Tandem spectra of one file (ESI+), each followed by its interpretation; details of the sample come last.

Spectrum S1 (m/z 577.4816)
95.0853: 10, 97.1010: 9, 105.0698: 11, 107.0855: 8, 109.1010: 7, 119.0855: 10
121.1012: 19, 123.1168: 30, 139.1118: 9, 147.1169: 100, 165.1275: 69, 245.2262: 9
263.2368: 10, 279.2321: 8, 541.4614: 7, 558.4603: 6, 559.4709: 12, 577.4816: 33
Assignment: Ion formula C36H65O5+; adduct and structure open. A better scan would help confirm this. RT 7.4 min.
Fragment ions: 577.4816: C36H65O5+ precursor; 559.4709: C36H63O4+ loss of H2O; 541.4614: C36H61O3+ loss of 2 H2O; 279.2321: C18H31O2+; 263.2368: C18H31O+; 245.2262: C18H29+; 165.1275: C11H17O+; 147.1169: C11H15+; 139.1118: C9H15O+; 123.1168: C9H15+; 121.1012: C9H13+; 119.0855: C9H11+; 109.1010: C8H13+; 107.0855: C8H11+; 105.0698: C8H9+; 97.1010: C7H13+; 95.0853: C7H11+

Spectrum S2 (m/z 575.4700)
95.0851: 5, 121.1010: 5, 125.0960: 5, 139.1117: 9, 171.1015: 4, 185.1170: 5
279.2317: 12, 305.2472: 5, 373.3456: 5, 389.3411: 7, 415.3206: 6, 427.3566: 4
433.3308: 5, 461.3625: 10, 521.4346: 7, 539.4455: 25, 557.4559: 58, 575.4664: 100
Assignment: By mass alone: 171.1015 C9H15O3+, 139.1117 C9H15O+, 125.0960 C8H13O+, 121.1010 C9H13+, 95.0851 C7H11+. RT 7.4 min.

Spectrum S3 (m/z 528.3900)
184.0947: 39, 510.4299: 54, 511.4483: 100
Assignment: Ion formula probably C29H54NO7+. A better scan would help confirm this. Much of the strong signal is not assigned to this ion. RT 7.8 min.

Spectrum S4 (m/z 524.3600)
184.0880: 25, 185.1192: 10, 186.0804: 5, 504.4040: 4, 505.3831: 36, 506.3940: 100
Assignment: Ion formula probably C26H53NO7P+. What was isolated is the M+2 isotope of that ion. RT 7.8 min.

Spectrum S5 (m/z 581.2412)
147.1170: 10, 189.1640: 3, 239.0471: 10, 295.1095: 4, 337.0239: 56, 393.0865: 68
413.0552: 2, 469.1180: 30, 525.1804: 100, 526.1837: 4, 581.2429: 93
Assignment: Mass differences fit C4H8 to 525.1804. By mass alone: 147.1170 C11H15+. Candidate ion formulas, none certain: C29H43O8P2+, score 0.18. RT 8.0 min.

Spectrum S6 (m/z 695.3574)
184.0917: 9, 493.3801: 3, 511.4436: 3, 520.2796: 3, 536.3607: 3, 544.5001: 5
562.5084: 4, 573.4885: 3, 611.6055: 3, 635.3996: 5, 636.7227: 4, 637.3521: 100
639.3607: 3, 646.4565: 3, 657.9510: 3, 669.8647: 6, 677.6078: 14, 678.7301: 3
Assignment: Ion formula probably C35H57N2O8P2+. Another ion of the same compound would help confirm this. RT 7.9 min.
Fragment ions: 637.3521: C33H55N2O6P2+ loss of C2H2O2

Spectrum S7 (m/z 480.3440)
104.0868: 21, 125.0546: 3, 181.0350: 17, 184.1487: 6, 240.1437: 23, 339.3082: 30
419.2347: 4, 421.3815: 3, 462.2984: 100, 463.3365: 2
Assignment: Ion formula probably C24H51NO6P+. A better scan would help confirm this. Much of the strong signal is not assigned to this ion. RT 8.2 min.

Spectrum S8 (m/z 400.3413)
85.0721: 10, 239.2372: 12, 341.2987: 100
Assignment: Ion formula C23H46NO4+; adduct and structure open. A better scan would help confirm this. Much of the strong signal is not assigned to this ion. RT 7.3 min.

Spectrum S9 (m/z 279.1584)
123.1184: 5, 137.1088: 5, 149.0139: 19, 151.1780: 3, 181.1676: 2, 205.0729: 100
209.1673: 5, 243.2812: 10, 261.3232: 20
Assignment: Ion formula C16H23O4+; adduct and structure open. A better scan would help confirm this. Much of the strong signal is not assigned to this ion. RT 7.8 min.

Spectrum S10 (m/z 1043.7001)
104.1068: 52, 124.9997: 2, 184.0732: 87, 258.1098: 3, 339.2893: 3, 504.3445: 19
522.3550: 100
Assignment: Ion formula C52H105N2O14P2+; adduct and structure open. Class: Glycerophospholipids. RT 7.8 min.
Fragment ions: 504.3445: C26H51NO6P+; 184.0732: C5H15NO4P+; 104.1068: C5H14NO+

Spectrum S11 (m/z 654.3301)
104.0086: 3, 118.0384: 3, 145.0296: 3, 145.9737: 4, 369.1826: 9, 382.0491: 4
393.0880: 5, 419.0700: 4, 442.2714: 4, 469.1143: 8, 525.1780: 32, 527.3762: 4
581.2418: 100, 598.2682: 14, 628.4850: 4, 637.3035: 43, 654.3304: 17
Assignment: Ion formula probably C33H54NO8P2+. RT 8.0 min.
Candidates for C33H50O8P2 [M+NH4]+, with the chance of each: CC(C)(C)c1ccc(OP2(=O)OCC3(CO2)COP(=O)(Oc2ccc(C(C)(C)C)cc2C(C)(C)C)OC3)c(C(C)(C)C)c1: 0.33; none of these: 0.67
Fragment ions: 654.3304: C33H54NO8P2+ precursor; 637.3035: C33H51O8P2+ loss of NH3; 598.2682: C29H46NO8P2+ loss of C4H8; 581.2418: C29H43O8P2+ loss of C4H11N; 525.1780: C25H35O8P2+ loss of C8H19N; 369.1826: C19H30O5P+

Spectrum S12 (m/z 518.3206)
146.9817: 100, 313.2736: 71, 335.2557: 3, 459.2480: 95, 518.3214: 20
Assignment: A weak lead: LPC 16:0, C24H50NO7P, [M+Na]+. RT 7.3 min.
Fragment ions: 518.3214: C24H50NNaO7P+ precursor; 459.2480: C21H41NaO7P+ loss of C3H9N; 313.2736: C19H37O3+; 146.9817: C2H5NaO4P+

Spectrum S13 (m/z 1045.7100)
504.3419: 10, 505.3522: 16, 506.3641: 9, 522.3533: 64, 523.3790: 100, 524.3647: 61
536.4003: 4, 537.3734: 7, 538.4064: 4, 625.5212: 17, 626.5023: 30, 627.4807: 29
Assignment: Ion formula probably C52H105N2O14P2+. What was isolated is the M+2 isotope of that ion. RT 7.9 min.

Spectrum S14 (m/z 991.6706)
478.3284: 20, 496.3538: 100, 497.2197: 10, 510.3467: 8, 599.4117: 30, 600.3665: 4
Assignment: Ion formula C48H101N2O14P2+; adduct and structure open. A better scan would help confirm this. RT 7.6 min.
Fragment ions: 599.4117: C28H59N2O11+; 510.3467: C25H54NO5P2+; 496.3538: C28H51NO4P+; 478.3284: C24H49NO6P+

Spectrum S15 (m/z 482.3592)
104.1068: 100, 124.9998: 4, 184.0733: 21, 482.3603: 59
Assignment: Likely the lipid LPC O-16:0 (C24H52NO6P, [M+H]+). RT 8.3 min.
Fragment ions: 482.3603: C24H53NO6P+ precursor; 184.0733: C5H15NO4P+; 104.1068: C5H14NO+

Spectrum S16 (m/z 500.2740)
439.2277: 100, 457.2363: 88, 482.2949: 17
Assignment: Ion formula C23H44NNaO7P+; adduct and structure open. A better scan would help confirm this. Much of the strong signal is not assigned to this ion. RT 7.1 min.

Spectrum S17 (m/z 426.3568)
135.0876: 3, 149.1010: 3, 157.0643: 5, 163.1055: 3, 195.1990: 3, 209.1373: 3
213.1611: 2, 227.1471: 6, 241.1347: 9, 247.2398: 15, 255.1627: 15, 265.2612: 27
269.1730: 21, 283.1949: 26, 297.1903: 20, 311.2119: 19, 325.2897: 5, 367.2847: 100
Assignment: Ion formula probably C25H48NO4+. RT 7.5 min.

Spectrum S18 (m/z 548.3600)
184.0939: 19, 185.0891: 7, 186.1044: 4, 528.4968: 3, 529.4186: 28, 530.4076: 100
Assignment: Ion formula probably C28H53NO7P+. What was isolated is the M+2 isotope of that ion. RT 7.4 min.

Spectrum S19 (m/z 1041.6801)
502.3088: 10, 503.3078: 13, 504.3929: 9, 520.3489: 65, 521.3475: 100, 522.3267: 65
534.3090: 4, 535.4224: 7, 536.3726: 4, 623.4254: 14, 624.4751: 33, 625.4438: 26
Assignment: Ion formula probably C52H101N2O14P2+. What was isolated is the M+2 isotope of that ion. RT 7.0 min.

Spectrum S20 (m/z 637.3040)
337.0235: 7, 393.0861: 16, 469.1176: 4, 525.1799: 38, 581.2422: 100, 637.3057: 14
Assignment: [M+H]+ of C33H50O8P2; best candidate, uncertain: CC(C)(C)c1ccc(OP2(=O)OCC3(CO2)COP(=O)(Oc2ccc(C(C)(C)C)cc2C(C)(C)C)OC3)c(C(C)(C)C)c1. A better scan would help confirm this. RT 8.4 min.
Candidates for C33H50O8P2 [M+H]+, with the chance of each: CC(C)(C)c1ccc(OP2(=O)OCC3(CO2)COP(=O)(Oc2ccc(C(C)(C)C)cc2C(C)(C)C)OC3)c(C(C)(C)C)c1: 0.56; none of these: 0.44
Fragment ions: 637.3057: C33H51O8P2+ precursor; 581.2422: C29H43O8P2+ loss of C4H8; 525.1799: C25H35O8P2+ loss of C8H16; 469.1176: C21H27O8P2+ loss of C12H24; 393.0861: C15H23O8P2+; 337.0235: C11H15O8P2+

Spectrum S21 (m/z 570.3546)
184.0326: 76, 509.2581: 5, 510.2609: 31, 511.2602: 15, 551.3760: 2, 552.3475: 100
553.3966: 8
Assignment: Ion formula C30H53NO7P+; adduct and structure open. A better scan would help confirm this. RT 7.1 min.

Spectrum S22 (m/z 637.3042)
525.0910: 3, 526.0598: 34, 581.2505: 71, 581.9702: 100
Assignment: Ion formula probably C33H51O8P2+. Another ion of the same compound would help confirm this. Much of the strong signal is not assigned to this ion. RT 7.9 min.

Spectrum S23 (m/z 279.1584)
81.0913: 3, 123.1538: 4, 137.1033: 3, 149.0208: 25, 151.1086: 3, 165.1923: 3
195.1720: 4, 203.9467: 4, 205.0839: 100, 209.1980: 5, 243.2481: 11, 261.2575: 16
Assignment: Likely formula C16H22O4 ([M+H]+, ion C16H23O4+). RT 7.4 min.

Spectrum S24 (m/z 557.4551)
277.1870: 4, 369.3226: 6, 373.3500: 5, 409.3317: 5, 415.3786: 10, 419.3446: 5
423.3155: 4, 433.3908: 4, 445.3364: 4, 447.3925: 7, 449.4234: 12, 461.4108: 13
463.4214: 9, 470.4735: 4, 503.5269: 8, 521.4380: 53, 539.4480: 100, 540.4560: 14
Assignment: Ion formula probably C36H61O4+. RT 7.2 min.

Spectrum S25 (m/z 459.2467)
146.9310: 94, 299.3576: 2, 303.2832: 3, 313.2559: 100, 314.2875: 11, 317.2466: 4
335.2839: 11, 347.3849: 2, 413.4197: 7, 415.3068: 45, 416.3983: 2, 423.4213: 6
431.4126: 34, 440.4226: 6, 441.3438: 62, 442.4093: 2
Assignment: Ion formula probably C21H41NaO7P+. A better scan would help confirm this. RT 7.7 min.

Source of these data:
Sample origin: Homo sapiens
Acquired on: LTQ Velos ETD
Preparation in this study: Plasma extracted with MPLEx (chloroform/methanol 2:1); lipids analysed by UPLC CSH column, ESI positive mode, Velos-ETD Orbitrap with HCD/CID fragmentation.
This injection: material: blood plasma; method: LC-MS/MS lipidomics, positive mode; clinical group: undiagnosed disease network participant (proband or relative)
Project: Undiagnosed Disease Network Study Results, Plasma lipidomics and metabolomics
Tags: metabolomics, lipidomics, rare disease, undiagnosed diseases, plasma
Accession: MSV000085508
